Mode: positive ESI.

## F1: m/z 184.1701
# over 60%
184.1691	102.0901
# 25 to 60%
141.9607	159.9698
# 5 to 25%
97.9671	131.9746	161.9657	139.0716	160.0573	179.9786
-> Tentative composition C11H22NO+. A better scan would help confirm this. Some main peaks are unassigned, so the spectrum may be mixed. Eluted at 0.6 min.

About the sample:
Organism: Homo sapiens
Mass spectrometer: maXis
Study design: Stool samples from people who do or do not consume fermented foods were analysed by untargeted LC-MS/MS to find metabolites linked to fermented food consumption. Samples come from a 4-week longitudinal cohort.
Sample metadata: material: feces
Study: Danone fermentation study
